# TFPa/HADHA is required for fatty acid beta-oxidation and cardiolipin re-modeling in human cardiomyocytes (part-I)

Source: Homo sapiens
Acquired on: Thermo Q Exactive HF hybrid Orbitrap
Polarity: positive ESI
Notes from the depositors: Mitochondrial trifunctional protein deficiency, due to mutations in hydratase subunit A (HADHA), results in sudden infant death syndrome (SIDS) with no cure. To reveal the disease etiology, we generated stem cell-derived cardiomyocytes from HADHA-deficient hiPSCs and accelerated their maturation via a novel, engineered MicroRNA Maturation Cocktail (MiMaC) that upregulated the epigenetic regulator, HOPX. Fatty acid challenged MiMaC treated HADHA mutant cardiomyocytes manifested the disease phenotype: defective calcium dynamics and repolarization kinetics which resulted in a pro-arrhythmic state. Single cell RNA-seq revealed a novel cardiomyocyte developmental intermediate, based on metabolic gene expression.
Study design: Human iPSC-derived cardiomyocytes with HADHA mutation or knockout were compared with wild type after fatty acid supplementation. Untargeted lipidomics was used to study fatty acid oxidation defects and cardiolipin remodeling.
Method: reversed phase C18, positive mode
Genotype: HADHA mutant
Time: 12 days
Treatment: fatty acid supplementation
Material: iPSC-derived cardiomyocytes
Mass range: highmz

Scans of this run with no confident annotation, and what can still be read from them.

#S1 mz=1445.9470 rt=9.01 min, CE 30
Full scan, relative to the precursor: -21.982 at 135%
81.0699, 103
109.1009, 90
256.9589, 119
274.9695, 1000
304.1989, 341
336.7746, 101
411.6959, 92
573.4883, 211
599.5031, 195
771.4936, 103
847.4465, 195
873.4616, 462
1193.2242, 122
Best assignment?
Best ion formula, uncertain: C79H140NaO17P2+. Another ion of the same compound would help confirm this.

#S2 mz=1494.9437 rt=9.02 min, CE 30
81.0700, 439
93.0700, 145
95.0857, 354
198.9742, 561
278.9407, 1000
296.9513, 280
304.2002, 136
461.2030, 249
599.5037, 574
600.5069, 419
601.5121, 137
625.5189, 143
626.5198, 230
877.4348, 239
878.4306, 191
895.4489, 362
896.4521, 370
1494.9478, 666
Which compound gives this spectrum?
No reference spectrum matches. Formula: undetermined. By mass alone: 95.0857 C7H11+, 93.0700 C7H9+, 81.0700 C6H9+. The spectrum may be mixed.

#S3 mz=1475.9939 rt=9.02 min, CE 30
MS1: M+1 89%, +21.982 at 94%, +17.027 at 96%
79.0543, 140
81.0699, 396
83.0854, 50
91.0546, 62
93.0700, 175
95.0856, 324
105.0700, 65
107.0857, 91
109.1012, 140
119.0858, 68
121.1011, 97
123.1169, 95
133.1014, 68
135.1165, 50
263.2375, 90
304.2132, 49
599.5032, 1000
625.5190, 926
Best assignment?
Best ion formula, uncertain: C83H145O17P2+. Much of the strong signal is not assigned to this ion.

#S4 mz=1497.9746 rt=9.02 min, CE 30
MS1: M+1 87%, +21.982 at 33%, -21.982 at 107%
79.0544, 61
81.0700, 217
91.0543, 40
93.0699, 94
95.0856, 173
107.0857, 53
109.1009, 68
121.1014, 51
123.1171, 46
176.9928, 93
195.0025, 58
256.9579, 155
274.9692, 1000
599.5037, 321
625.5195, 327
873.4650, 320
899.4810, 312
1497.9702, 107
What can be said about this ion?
Ion C83H144NaO17P2+, likely [M+Na]+ of C83H144O17P2; structure open. Class: Glycerophospholipids. Estimated probability 0.74.
Peak formulas, by exact mass: 1497.9702 C83H144NaO17P2+ precursor; 274.9692 C3H10NaO9P2+; 256.9579 C3H8NaO8P2+; 195.0025 C3H9NaO6P+; 176.9928 C3H7NaO5P+; 123.1171 C9H15+; 121.1014 C9H13+; 109.1009 C8H13+; 107.0857 C8H11+; 95.0856 C7H11+; 93.0699 C7H9+; 81.0700 C6H9+; 79.0544 C6H7+

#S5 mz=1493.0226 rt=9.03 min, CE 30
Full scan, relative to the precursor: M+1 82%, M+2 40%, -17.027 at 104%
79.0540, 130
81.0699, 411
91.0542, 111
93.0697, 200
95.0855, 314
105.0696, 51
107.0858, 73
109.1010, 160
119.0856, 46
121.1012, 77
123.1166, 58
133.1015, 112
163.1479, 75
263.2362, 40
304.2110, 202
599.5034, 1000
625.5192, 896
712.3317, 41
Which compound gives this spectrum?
Best ion formula, uncertain: C83H148NO17P2+. Much of the strong signal is not assigned to this ion.

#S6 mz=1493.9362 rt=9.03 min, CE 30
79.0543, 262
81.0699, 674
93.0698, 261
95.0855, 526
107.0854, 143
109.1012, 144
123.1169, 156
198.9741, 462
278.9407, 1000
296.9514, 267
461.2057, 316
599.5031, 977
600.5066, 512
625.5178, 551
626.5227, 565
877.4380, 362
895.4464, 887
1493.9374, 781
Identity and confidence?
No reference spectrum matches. Formula: undetermined. By mass alone: 123.1169 C9H15+, 109.1012 C8H13+, 107.0854 C8H11+, 95.0855 C7H11+, 93.0698 C7H9+, 81.0699 C6H9+, 79.0543 C6H7+. The spectrum may be mixed.

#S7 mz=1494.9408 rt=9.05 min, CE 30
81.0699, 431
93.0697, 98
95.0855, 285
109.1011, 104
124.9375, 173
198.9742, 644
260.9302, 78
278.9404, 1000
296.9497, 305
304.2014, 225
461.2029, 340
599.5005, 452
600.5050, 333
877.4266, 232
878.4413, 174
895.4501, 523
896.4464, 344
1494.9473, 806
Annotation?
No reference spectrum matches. Formula: undetermined. By mass alone: 109.1011 C8H13+, 95.0855 C7H11+, 93.0697 C7H9+, 81.0699 C6H9+. The spectrum may be mixed.

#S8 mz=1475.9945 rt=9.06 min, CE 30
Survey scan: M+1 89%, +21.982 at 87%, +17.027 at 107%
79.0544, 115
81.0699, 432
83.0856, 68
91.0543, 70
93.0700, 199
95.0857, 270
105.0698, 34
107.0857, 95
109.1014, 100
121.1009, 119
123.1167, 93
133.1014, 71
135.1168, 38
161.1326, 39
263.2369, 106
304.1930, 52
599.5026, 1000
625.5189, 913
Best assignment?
Best ion formula, uncertain: C83H145O17P2+. Much of the strong signal is not assigned to this ion.

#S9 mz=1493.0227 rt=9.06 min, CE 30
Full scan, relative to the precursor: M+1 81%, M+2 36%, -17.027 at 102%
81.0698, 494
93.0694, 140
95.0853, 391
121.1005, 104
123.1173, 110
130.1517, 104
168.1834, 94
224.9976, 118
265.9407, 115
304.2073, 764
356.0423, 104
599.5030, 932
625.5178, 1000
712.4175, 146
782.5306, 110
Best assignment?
Best ion formula, uncertain: C83H148NO17P2+. Estimated probability 0.64.
Peak formulas, by exact mass: 123.1173 C9H15+; 121.1005 C9H13+; 95.0853 C7H11+; 93.0694 C7H9+; 81.0698 C6H9+

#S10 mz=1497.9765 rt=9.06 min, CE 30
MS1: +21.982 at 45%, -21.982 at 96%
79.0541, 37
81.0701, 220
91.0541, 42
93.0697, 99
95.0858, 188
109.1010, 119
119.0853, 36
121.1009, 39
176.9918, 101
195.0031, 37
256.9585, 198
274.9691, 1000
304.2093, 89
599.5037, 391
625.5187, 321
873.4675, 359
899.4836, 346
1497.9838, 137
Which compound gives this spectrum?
Ion C83H144NaO17P2+, likely [M+Na]+ of C83H144O17P2; structure open. Class: Glycerophospholipids. Estimated probability 0.74.
Peak formulas, by exact mass: 1497.9838 C83H144NaO17P2+ precursor; 274.9691 C3H10NaO9P2+; 256.9585 C3H8NaO8P2+; 176.9918 C3H7NaO5P+; 109.1010 C8H13+; 95.0858 C7H11+; 93.0697 C7H9+; 91.0541 C7H7+; 81.0701 C6H9+

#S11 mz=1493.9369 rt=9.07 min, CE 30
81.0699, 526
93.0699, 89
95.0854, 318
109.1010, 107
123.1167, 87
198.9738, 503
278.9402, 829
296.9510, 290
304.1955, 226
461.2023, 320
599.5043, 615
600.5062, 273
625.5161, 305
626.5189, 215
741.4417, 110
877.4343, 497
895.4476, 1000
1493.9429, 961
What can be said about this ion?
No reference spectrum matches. Formula: undetermined. By mass alone: 123.1167 C9H15+, 109.1010 C8H13+, 95.0854 C7H11+, 93.0699 C7H9+, 81.0699 C6H9+. The spectrum may be mixed.

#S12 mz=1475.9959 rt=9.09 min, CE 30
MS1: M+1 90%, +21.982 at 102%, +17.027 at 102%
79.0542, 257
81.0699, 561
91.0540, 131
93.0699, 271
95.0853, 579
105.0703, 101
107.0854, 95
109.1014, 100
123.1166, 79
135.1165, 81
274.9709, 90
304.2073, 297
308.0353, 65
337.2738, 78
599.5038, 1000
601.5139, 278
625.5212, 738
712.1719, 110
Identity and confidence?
Best ion formula, uncertain: C83H145O17P2+. Class: Glycerophospholipids. Another ion of the same compound would help confirm this. Estimated probability 0.81.
Peak formulas, by exact mass: 337.2738 C21H37O3+; 274.9709 C5H9O9P2+; 135.1165 C10H15+; 123.1166 C9H15+; 109.1014 C8H13+; 107.0854 C8H11+; 105.0703 C8H9+; 95.0853 C7H11+; 93.0699 C7H9+; 91.0540 C7H7+; 81.0699 C6H9+; 79.0542 C6H7+

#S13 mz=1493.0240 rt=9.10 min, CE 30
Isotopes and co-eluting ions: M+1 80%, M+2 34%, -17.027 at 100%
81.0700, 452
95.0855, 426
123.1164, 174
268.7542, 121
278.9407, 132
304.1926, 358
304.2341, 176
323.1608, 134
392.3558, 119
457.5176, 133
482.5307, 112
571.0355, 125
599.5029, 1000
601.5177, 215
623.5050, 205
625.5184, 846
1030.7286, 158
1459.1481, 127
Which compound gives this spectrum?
Best ion formula, uncertain: C83H148NO17P2+. Much of the strong signal is not assigned to this ion.

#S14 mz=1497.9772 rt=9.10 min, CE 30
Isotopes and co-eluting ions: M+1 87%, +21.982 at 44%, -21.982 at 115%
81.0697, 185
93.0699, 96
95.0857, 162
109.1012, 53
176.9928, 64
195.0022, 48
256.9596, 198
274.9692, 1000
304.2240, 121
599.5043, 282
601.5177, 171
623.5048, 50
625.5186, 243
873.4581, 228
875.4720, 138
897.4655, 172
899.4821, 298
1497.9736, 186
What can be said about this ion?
Ion C83H144NaO17P2+, likely [M+Na]+ of C83H144O17P2; structure open. Class: Glycerophospholipids. Estimated probability 0.72.
Peak formulas, by exact mass: 1497.9736 C83H144NaO17P2+ precursor; 274.9692 C3H10NaO9P2+; 256.9596 C3H8NaO8P2+; 195.0022 C3H9NaO6P+; 176.9928 C3H7NaO5P+; 109.1012 C8H13+; 95.0857 C7H11+; 93.0699 C7H9+; 81.0697 C6H9+

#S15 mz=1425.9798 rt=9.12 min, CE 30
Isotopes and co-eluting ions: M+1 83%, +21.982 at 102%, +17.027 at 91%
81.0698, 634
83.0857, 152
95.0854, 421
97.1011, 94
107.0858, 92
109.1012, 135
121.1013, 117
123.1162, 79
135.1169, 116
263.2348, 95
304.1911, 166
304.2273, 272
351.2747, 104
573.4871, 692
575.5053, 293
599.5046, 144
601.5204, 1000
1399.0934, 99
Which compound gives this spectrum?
The ion is C79H143O17P2+. Much of the strong signal is not assigned to this ion.

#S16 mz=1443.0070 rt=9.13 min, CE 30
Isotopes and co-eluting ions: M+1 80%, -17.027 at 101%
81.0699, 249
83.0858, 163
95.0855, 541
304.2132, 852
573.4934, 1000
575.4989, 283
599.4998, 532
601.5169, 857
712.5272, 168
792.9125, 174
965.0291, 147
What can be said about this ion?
Best ion formula, uncertain: C79H146NO17P2+. Much of the strong signal is not assigned to this ion.

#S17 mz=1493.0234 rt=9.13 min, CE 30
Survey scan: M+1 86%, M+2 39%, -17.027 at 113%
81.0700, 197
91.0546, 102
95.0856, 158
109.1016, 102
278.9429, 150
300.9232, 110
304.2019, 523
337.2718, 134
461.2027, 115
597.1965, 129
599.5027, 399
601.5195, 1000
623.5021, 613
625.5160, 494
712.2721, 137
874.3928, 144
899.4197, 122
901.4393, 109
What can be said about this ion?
Best ion formula, uncertain: C83H148NO17P2+. A better scan would help confirm this. Much of the strong signal is not assigned to this ion.

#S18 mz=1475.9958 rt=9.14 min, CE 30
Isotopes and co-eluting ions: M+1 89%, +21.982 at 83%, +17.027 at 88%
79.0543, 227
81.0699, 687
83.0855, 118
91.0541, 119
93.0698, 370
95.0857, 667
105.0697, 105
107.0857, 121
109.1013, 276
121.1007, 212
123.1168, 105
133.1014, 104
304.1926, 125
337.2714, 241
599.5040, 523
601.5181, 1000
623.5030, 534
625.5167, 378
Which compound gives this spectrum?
Best ion formula, uncertain: C83H145O17P2+. Class: Glycerophospholipids. Another ion of the same compound would help confirm this. Estimated probability 0.81.
Peak formulas, by exact mass: 133.1014 C10H13+; 123.1168 C9H15+; 121.1007 C9H13+; 109.1013 C8H13+; 107.0857 C8H11+; 105.0697 C8H9+; 95.0857 C7H11+; 93.0698 C7H9+; 91.0541 C7H7+; 83.0855 C6H11+; 81.0699 C6H9+; 79.0543 C6H7+

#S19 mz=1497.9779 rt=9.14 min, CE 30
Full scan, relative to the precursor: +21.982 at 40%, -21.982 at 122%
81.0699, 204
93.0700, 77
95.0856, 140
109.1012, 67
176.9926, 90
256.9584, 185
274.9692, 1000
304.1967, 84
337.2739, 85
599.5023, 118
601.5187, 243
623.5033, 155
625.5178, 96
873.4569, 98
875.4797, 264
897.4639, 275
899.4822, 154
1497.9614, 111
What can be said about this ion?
Best ion formula, uncertain: C83H144NaO17P2+. Estimated probability 0.55.
Peak formulas, by exact mass: 1497.9614 C83H144NaO17P2+ precursor; 337.2739 C21H37O3+; 274.9692 C3H10NaO9P2+; 256.9584 C3H8NaO8P2+; 176.9926 C3H7NaO5P+; 109.1012 C8H13+; 95.0856 C7H11+; 93.0700 C7H9+; 81.0699 C6H9+

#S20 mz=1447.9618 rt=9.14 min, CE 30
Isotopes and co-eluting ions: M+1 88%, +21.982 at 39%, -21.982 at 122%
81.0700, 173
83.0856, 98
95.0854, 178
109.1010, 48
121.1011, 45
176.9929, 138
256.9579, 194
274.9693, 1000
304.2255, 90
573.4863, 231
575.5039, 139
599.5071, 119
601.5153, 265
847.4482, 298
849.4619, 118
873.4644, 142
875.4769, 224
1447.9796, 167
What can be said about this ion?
Best ion formula, uncertain: C79H142NaO17P2+. Estimated probability 0.53.
Peak formulas, by exact mass: 274.9693 C3H10NaO9P2+; 256.9579 C3H8NaO8P2+; 176.9929 C3H7NaO5P+; 121.1011 C9H13+; 109.1010 C8H13+; 95.0854 C7H11+; 83.0856 C6H11+; 81.0700 C6H9+

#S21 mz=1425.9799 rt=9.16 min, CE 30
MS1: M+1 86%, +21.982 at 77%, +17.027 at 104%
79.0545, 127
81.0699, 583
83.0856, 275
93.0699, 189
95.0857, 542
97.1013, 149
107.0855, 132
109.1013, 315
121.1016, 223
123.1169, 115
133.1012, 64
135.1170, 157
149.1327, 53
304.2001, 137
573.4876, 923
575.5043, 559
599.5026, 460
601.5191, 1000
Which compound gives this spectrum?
The ion is C79H143O17P2+. Much of the strong signal is not assigned to this ion.

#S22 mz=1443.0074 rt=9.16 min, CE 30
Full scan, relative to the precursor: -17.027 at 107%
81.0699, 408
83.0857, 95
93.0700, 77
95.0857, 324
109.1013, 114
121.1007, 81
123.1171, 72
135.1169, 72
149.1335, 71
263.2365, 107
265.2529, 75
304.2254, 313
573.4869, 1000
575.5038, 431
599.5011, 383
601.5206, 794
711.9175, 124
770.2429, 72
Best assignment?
The ion is C79H146NO17P2+. Much of the strong signal is not assigned to this ion.

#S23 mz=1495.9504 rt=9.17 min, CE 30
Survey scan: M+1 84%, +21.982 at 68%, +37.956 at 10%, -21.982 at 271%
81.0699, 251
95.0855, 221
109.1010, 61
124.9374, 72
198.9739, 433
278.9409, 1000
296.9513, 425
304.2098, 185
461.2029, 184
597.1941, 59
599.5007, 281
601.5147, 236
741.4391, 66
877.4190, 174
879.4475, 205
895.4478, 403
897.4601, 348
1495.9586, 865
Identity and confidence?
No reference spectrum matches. Formula: undetermined. By mass alone: 109.1010 C8H13+, 95.0855 C7H11+, 81.0699 C6H9+.

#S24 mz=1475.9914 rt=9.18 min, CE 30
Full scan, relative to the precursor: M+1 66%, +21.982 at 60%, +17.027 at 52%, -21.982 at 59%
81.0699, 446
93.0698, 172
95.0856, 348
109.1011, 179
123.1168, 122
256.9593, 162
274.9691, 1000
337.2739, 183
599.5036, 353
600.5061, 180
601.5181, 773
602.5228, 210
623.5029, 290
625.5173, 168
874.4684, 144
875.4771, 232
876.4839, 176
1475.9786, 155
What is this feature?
Tentatively the lipid CL 72:7 (C81H144O17P2, [M+Na]+). What was isolated is the M+2 isotope of that ion. Estimated probability 0.65.

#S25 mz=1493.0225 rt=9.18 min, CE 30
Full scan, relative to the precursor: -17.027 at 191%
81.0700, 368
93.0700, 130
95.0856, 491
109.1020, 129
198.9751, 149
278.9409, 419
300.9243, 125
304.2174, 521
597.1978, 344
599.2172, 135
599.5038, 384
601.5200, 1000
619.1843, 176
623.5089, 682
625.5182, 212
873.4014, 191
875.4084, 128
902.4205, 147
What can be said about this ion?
Best ion formula, uncertain: C83H148NO17P2+. A better scan would help confirm this.
